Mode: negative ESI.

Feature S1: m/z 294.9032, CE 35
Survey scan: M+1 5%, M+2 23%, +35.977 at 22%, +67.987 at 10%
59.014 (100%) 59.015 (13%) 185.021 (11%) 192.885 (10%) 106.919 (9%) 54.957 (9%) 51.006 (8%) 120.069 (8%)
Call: Likely salt cluster ion: C4H6O8ClK2-. This scan alone may not settle the call. Confidence 0.95. RT = 550 s

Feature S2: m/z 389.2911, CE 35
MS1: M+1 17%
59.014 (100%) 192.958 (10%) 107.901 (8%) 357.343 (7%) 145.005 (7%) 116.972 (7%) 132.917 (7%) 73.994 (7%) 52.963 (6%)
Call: The ion is C21H41O6-. This scan alone may not settle the call. Confidence 0.96. RT = 550 s.
Annotated peaks: 59.014 C2H3O2-

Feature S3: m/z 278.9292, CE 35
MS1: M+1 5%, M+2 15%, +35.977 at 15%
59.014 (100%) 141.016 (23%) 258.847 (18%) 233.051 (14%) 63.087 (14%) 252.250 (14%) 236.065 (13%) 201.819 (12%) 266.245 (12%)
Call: Likely salt cluster ion: C4H6O8ClNaK-. This scan alone may not settle the call. Confidence 0.95. RT = 550 s

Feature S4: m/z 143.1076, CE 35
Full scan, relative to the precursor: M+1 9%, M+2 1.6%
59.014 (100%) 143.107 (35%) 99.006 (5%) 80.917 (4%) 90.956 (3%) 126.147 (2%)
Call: Ion C8H15O2-, likely [M-H]- of C8H16O2; structure open. Confidence 0.79. RT = 551 s.
Chance of each structure for C8H16O2 [M-H]-: octanoate, CCCCCCCC(=O)O 33%; Hexyl acetate, CCCCCCOC(C)=O 4%; not listed 63%
Annotated peaks: 59.014 C2H3O2- loss of C6H12; 143.107 C8H15O2- (precursor)

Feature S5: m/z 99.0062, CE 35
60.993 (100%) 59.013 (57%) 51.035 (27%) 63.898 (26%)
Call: Likely salt cluster ion: C2H4O3Na-. This scan alone may not settle the call. Confidence 0.95. The spectrum may be mixed. RT = 551 s

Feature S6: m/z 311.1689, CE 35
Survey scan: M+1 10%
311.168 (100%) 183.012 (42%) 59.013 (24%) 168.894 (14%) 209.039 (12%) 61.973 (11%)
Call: Tentative composition C17H27O3S-. This scan alone may not settle the call. Confidence 0.82. RT = 552 s.
Annotated peaks: 59.013 C2H3O2-; 183.012 C8H7O3S- loss of C9H20; 311.168 C17H27O3S- (precursor)

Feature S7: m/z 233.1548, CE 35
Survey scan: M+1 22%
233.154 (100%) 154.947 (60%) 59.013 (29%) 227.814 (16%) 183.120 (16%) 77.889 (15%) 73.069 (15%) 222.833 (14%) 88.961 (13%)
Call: The ion is C15H21O2-. This scan alone may not settle the call. Much of the strong signal is not assigned to this ion. RT = 552 s

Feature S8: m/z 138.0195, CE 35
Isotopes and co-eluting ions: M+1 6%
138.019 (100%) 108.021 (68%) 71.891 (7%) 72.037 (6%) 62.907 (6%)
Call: Ion C6H4NO3-, likely [M-H]- of C6H5NO3; structure open. RT = 552 s

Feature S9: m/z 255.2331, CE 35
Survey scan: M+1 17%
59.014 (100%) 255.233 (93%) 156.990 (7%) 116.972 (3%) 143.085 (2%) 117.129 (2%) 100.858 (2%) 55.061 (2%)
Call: Ion C16H31O2-, likely [M-H]- of C16H32O2; structure open. Confidence 0.79. RT = 553 s.
Chance of each structure for C16H32O2 [M-H]-: Palmitic acid, CCCCCCCCCCCCCCCC(=O)O 35%; Tetradecyl acetate, CCCCCCCCCCCCCCOC(C)=O 11%; not listed 54%
Annotated peaks: 59.014 C2H3O2- loss of C14H28; 255.233 C16H31O2- (precursor)

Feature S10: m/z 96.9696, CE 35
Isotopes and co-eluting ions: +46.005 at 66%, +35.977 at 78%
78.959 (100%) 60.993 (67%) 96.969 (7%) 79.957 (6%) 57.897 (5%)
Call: Tentative composition CH2ClO3-. This scan alone may not settle the call. Confidence 0.83. RT = 553 s.
Chance of each structure: chloromethanetriol, OC(O)(O)Cl as [M-H]- 25%; Carbonic acid, O=C(O)O as [M+Cl]- 6%; not listed 69%
Annotated peaks: 60.993 CHO3- loss of HCl; 78.959 CClO2- loss of H2O; 96.969 CH2ClO3- (precursor)

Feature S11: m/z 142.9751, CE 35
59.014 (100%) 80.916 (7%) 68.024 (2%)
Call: Tentative composition C2H4ClO5-. Another ion of the same compound would help confirm this. Confidence 0.73. The spectrum may be mixed. RT = 553 s

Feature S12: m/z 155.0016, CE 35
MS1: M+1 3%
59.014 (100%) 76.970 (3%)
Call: Tentative composition C3H7O5S-. The call may need more than this one scan. Confidence 0.80. RT = 553 s.
Chance of each structure for C3H8O5S [M-H]-: LLQ, O=S(=O)(O)CC(O)CO 45%; 2,2-dihydroxypropane-1-sulfonic acid, CC(O)(O)CS(=O)(=O)O 3%; not listed 52%
Annotated peaks: 59.014 C2H3O2- loss of CH4O3S

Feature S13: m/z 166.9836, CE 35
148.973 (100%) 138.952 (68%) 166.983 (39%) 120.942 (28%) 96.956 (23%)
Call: Reads as inorganic or metal-containing ion. Confidence 0.65. RT = 553 s

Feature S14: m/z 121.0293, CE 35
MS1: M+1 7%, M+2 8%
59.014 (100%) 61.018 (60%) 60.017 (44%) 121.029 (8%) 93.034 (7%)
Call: Ion C7H5O2-, likely [M-H]- of C7H6O2; structure open. Much of the strong signal is not assigned to this ion. RT = 553 s

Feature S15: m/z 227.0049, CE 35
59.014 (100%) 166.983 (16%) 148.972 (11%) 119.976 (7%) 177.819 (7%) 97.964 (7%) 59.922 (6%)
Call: Ranked ion formulas (unconfirmed): C6H11O5S2- 0.11. The spectrum may be mixed. RT = 553 s

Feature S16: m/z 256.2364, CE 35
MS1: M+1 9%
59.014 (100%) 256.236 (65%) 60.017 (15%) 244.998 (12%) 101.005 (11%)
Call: Ion C16H31O2-, likely [M-H]- of C16H32O2; structure open. The selected precursor is its M+1 isotope peak. Confidence 0.74. RT = 554 s

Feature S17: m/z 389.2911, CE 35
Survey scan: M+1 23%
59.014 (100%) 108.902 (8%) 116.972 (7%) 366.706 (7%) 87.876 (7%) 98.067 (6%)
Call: Tentative composition C21H41O6-. Confidence 0.87. RT = 555 s.
Annotated peaks: 59.014 C2H3O2-

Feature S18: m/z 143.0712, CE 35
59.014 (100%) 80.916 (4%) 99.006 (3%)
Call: Ion C7H11O3-, likely [M-H]- of C7H12O3; structure open. Confidence 0.70. The spectrum may be mixed. RT = 555 s.
Annotated peaks: 59.014 C2H3O2- loss of C5H8O

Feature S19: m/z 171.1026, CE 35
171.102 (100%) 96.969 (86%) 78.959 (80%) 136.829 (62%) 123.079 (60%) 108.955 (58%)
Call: Tentative composition C9H15O3-. This scan alone may not settle the call. Much of the strong signal is not assigned to this ion. The spectrum may be mixed. RT = 555 s

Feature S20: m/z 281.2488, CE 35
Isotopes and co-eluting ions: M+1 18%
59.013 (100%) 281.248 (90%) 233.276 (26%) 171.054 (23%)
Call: Ion C18H33O2-, likely [M-H]- of C18H34O2; structure open. Confidence 0.72. RT = 555 s.
Chance of each structure for C18H34O2 [M-H]-: 11E-Hexadecenyl acetate, CCCCC=CCCCCCCCCCCOC(C)=O 8%; 7-Hexadecenyl acetate, CCCCCCCCC=CCCCCCCOC(C)=O 4%; not listed 88%
Annotated peaks: 59.013 C2H3O2-; 281.248 C18H33O2- (precursor)

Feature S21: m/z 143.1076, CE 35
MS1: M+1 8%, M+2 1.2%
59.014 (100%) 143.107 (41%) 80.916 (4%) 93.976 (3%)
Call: Ion C8H15O2-, likely [M-H]- of C8H16O2; structure open. Confidence 0.73. RT = 556 s.
Chance of each structure for C8H16O2 [M-H]-: Hexyl acetate, CCCCCCOC(C)=O 25%; not listed 75%
Annotated peaks: 59.014 C2H3O2- loss of C6H12; 143.107 C8H15O2- (precursor)

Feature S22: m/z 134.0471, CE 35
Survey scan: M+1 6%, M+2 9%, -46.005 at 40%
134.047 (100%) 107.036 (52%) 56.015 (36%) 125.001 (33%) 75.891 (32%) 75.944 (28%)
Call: The ion is C5H4N5-. This scan alone may not settle the call. RT = 556 s

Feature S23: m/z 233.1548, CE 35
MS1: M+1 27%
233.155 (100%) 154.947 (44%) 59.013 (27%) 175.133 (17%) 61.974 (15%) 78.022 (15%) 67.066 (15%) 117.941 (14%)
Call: The ion is C15H21O2-. This scan alone may not settle the call. RT = 557 s

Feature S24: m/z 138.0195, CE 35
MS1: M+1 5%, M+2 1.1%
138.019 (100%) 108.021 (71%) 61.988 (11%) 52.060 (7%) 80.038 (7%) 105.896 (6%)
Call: The ion is C6H4NO3-. RT = 558 s

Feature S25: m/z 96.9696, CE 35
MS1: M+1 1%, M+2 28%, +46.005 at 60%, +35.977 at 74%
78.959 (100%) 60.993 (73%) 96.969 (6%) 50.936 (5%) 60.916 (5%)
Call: Reads as inorganic or metal-containing ion. Confidence 0.65. RT = 558 s

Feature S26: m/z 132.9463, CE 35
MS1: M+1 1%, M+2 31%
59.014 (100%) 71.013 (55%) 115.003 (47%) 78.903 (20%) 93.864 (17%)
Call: Not annotated. RT = 558 s

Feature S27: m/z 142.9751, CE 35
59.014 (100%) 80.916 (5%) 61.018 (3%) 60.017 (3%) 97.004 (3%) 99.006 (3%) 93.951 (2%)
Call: Tentative composition C2H4ClO5-. Another ion of the same compound would help confirm this. Confidence 0.53. The spectrum may be mixed. RT = 558 s

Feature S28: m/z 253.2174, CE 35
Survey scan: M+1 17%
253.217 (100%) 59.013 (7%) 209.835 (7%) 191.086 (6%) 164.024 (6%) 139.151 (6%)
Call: Tentative composition C16H29O2-. RT = 558 s

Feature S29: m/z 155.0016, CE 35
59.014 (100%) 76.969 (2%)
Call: Tentative composition C3H7O5S-. The call may need more than this one scan. Confidence 0.78. RT = 558 s.
Chance of each structure for C3H8O5S [M-H]-: LLQ, O=S(=O)(O)CC(O)CO 45%; 2,2-dihydroxypropane-1-sulfonic acid, CC(O)(O)CS(=O)(=O)O 3%; not listed 52%
Annotated peaks: 59.014 C2H3O2- loss of CH4O3S

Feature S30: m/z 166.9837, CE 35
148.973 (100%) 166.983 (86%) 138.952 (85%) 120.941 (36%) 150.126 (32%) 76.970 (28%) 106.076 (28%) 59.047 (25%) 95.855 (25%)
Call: Reads as inorganic or metal-containing ion. Confidence 0.80. RT = 558 s

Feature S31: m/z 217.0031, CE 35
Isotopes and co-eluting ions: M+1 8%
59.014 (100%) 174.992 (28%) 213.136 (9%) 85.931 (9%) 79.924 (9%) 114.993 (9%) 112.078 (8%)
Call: Losses from the precursor: C2H2O to 174.992. Ranked ion formulas (unconfirmed): C4H11O6P2- 0.20. RT = 559 s

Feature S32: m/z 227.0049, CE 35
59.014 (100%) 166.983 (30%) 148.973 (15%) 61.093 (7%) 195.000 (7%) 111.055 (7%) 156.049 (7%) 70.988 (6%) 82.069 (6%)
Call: Ranked ion formulas (unconfirmed): C6H11O5S2- 0.14. The spectrum may be mixed. RT = 559 s

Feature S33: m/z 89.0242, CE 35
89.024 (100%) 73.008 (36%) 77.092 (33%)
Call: The ion is C3H5O3-. This scan alone may not settle the call. RT = 559 s

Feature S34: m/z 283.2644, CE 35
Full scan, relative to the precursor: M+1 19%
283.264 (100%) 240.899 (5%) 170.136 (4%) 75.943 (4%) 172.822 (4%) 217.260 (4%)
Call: Tentative composition C18H35O2-. RT = 560 s

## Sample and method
Sample origin: Vibrio cholerae
Mass spectrometer: Thermo Fusion Orbitrap
This injection: material: bacterial cells; strain: N16961 background; method: hilic neg; sample source: Bacterial origin; factor: mutanat
Dataset: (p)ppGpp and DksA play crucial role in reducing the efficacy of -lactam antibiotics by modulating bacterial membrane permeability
